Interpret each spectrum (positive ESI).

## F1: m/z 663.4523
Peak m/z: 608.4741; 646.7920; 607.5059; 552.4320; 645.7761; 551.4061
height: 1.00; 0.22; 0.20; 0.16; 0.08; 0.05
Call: Ion formula C42H64O4P+; adduct and structure open. This scan alone may not settle the call. tR 1873 s.

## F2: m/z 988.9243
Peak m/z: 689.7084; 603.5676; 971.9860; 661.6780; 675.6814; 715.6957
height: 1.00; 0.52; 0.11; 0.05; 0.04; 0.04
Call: Ion formula C63H122NO6+; adduct and structure open. This scan alone may not settle the call. tR 1877 s.

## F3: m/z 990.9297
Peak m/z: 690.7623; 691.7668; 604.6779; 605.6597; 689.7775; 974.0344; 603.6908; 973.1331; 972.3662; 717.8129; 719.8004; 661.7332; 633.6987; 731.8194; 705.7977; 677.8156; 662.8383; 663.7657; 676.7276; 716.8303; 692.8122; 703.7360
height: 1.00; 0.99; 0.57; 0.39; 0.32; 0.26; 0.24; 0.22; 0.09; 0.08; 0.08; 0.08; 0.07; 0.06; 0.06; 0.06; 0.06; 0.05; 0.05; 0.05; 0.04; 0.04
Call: Ion formula C63H122NO6+; adduct and structure open. The selected precursor is its M+2 isotope peak. tR 1878 s.

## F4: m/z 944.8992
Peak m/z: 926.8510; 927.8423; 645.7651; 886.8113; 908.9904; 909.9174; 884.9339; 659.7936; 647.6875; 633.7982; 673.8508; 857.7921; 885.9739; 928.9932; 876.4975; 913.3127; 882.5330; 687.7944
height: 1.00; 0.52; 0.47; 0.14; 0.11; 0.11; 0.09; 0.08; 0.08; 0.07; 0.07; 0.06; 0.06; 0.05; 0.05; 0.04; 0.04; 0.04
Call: Best ion formula, uncertain: C61H118NO5+. This scan alone may not settle the call. tR 1880 s.

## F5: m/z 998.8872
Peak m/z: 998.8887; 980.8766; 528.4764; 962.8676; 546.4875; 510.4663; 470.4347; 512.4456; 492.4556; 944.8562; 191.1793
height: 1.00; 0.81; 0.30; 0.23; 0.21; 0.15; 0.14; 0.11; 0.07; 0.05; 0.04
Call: Precursor loses H2O to 980.8766, 2 H2O to 962.8676. tR 1882 s.

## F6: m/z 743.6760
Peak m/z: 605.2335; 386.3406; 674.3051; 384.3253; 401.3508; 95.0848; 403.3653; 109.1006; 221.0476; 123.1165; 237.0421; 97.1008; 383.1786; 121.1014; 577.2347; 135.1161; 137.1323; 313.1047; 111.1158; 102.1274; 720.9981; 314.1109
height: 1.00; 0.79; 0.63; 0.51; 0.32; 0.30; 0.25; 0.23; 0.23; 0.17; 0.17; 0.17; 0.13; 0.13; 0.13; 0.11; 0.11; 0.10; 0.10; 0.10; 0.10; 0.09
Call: Fragments with one fitting formula: 137.1323 C10H17+, 135.1161 C10H15+, 123.1165 C9H15+, 121.1014 C9H13+, 111.1158 C8H15+, 109.1006 C8H13+, 102.1274 C6H16N+, 97.1008 C7H13+, 95.0848 C7H11+. tR 1885 s.

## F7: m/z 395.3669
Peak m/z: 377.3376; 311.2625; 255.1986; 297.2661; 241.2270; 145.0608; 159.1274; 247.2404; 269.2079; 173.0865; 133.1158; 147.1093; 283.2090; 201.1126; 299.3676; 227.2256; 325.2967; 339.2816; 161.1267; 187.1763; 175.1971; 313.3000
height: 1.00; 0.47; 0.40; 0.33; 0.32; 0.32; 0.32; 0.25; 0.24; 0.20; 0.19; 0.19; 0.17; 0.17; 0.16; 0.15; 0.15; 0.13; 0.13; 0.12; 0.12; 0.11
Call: Best ion formula, uncertain: C29H47+. This scan alone may not settle the call. Some main peaks are unassigned, so the spectrum may be mixed. tR 1920 s.

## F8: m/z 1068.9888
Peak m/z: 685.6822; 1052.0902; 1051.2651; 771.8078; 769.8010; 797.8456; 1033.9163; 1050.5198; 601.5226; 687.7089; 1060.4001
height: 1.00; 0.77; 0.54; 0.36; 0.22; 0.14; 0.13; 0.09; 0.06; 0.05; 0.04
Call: Ion formula C69H130NO6+; adduct and structure open. This scan alone may not settle the call. tR 1920 s.

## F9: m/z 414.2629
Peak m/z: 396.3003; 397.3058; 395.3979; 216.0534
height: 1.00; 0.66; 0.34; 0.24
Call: Ion formula C25H36NO4+; adduct and structure open. This scan alone may not settle the call. Some main peaks are unassigned, so the spectrum may be mixed. tR 1923 s.

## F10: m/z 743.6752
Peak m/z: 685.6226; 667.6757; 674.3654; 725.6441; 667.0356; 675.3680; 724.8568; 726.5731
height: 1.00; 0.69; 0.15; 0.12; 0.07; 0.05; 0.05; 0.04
annotation: C47H82NaO+; C47H87O+; -; -; -; -; -; -
Call: Best ion formula, uncertain: C49H88N2NaO+. This scan alone may not settle the call. (p = 0.80). tR 1925 s.

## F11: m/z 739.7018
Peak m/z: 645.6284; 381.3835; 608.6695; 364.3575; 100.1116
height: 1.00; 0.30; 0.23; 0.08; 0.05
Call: Formula candidates: C49H91N2O2+ (score 0.49, explains 79%). Fragments with one fitting formula: 100.1116 C6H14N+. tR 1928 s.

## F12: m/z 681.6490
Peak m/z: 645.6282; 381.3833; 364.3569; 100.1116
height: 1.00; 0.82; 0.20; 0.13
annotation: C42H81N2O2+; C24H49N2O+; C24H46NO+; C6H14N+
Call: [M+H]+ of C42H84N2O4; a weak lead is CCCCCCC(O)CCCCCCCCCCC(=O)NCCCCCCNC(=O)CCCCCCCCCCC(O)CCCCCC or something close to it. Likely class: Fatty Acyls. (p = 0.58). tR 1928 s.
Ranked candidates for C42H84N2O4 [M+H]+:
  CCCCCCC(O)CCCCCCCCCCC(=O)NCCCCCCNC(=O)CCCCCCCCCCC(O)CCCCCC 0.58
  none of these 0.42

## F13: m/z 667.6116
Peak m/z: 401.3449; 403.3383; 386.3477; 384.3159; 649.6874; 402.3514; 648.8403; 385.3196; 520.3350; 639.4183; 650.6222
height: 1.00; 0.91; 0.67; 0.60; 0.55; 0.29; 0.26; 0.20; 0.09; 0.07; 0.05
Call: Best ion formula, uncertain: C44H79N2O2+. This scan alone may not settle the call. tR 1941 s.

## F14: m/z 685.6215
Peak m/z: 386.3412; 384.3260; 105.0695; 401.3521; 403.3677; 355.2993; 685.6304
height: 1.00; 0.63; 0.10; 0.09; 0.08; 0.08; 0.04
annotation: C26H44NO+; C26H42NO+; C8H9+; C26H45N2O+; C26H47N2O+; C25H39O+; -
Call: Best ion formula, uncertain: C44H81N2O3+. (p = 0.67). tR 1942 s.
Ranked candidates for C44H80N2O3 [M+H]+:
  CCCCCCCCCCCCCCCCCC(=O)NCc1cccc(CNC(=O)CCCCCCCCCCC(O)CCCCCC)c1 0.15
  CCCCCCCCCCCCCCCCCC(=O)NCc1ccc(CNC(=O)CCCCCCCCCCC(O)CCCCCC)cc1 (in silico) 0.04
  none of these 0.81

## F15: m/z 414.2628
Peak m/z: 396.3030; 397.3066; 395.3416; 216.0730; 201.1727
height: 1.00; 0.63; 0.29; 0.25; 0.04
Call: Ion formula C25H36NO4+; adduct and structure open. This scan alone may not settle the call. Some main peaks are unassigned, so the spectrum may be mixed. tR 1946 s.

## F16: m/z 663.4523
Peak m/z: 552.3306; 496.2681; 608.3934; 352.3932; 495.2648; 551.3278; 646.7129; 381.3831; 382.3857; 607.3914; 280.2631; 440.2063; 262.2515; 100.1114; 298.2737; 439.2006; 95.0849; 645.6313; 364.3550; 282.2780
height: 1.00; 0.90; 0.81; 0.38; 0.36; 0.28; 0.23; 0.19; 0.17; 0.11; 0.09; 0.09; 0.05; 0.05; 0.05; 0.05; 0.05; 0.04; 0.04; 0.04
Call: Ion formula C42H64O4P+; adduct and structure open. Some main peaks are unassigned, so the spectrum may be mixed. tR 1950 s.

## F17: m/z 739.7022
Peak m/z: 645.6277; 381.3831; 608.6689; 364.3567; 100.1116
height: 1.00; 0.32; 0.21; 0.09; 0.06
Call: Formula candidates: C49H91N2O2+ (score 0.47, explains 75%). Fragments with one fitting formula: 100.1116 C6H14N+. tR 1950 s.

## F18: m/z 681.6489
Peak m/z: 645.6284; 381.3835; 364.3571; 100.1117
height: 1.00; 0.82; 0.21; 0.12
annotation: C42H81N2O2+; C24H49N2O+; C24H46NO+; C6H14N+
Call: [M+H]+ of C42H84N2O4; a weak lead is CCCCCCC(O)CCCCCCCCCCC(=O)NCCCCCCNC(=O)CCCCCCCCCCC(O)CCCCCC or something close to it. Likely class: Fatty Acyls. (p = 0.58). tR 1962 s.
Ranked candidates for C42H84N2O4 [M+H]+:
  CCCCCCC(O)CCCCCCCCCCC(=O)NCCCCCCNC(=O)CCCCCCCCCCC(O)CCCCCC 0.58
  none of these 0.42

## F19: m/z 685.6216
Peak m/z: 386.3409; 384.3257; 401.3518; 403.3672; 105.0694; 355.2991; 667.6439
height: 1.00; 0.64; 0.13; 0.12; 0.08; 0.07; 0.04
annotation: C26H44NO+; C26H42NO+; C26H45N2O+; C26H47N2O+; C8H9+; C25H39O+; -
Call: Best ion formula, uncertain: C44H81N2O3+. (p = 0.67). tR 1964 s.
Ranked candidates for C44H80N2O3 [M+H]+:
  CCCCCCCCCCCCCCCCCC(=O)NCc1cccc(CNC(=O)CCCCCCCCCCC(O)CCCCCC)c1 0.15
  CCCCCCCCCCCCCCCCCC(=O)NCc1ccc(CNC(=O)CCCCCCCCCCC(O)CCCCCC)cc1 (in silico) 0.04
  none of these 0.81

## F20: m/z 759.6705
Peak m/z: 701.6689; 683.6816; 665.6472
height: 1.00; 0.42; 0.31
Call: Formula candidates: C44H92N2O5P+ (score 0.10, explains 90%). tR 1978 s.

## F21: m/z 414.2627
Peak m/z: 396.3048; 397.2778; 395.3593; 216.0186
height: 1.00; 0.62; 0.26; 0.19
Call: Ion formula C25H36NO4+; adduct and structure open. This scan alone may not settle the call. Some main peaks are unassigned, so the spectrum may be mixed. tR 1979 s.

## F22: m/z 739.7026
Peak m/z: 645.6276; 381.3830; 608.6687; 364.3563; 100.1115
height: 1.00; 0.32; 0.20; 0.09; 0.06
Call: Formula candidates: C49H91N2O2+ (score 0.52, explains 79%). Assuming C49H91N2O2+: assigned ions: 645.6276 C42H81N2O2+, 608.6687 C41H86NO+, 381.3830 C24H49N2O+, 364.3563 C24H46NO+, 100.1115 C6H14N+. tR 1984 s.

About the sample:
Source given for the study: soil microbial community
MS platform: LTQ Orbitrap Velos Pro
Material: arid grassland soil
Time: 20 min after wet-up
Treatment: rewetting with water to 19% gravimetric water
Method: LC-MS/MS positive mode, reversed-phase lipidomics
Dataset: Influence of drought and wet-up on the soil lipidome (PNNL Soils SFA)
